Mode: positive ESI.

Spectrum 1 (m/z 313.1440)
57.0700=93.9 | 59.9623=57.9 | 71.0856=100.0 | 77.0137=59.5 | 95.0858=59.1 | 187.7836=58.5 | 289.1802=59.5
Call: Ion formula probably C19H21O4+. This scan alone may not settle the call. (p = 0.68) The spectrum may be mixed. Retention time: 27.0 min. CE 21.
Peak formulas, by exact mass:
57.0700 C4H9+
71.0856 C5H11+
95.0858 C7H11+
Ranked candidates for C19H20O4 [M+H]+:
Benzyl butyl phthalate, CCCCOC(=O)c1ccccc1C(=O)OCc1ccccc1, p=0.20
something else, p=0.80

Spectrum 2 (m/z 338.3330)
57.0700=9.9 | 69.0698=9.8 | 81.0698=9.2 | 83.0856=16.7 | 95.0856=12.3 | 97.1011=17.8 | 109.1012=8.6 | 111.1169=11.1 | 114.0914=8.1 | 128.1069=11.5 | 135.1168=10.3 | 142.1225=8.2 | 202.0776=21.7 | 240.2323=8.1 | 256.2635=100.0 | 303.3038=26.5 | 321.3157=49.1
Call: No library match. No formula scored well. Retention time: 27.2 min. CE 21.

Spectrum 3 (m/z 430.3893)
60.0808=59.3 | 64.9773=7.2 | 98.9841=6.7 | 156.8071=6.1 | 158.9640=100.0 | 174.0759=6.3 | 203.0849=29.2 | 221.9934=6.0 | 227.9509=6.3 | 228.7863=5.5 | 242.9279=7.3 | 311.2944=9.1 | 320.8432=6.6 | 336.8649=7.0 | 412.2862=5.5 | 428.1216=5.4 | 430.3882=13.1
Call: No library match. No formula scored well. Retention time: 27.4 min. CE 21.

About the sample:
Sample origin: Homo sapiens; human cytomegalovirus
Mass spectrometer: Thermo Orbitrap Exploris 240
Sample: treatment: HCMV infection with phosphonoacetic acid; time: 72 hours post infection; material: cultured primary fibroblast cells; dose: 100 ug/mL; method: positive mode, reversed phase C18; strain: primary human foreskin fibroblasts (HFF)
Study: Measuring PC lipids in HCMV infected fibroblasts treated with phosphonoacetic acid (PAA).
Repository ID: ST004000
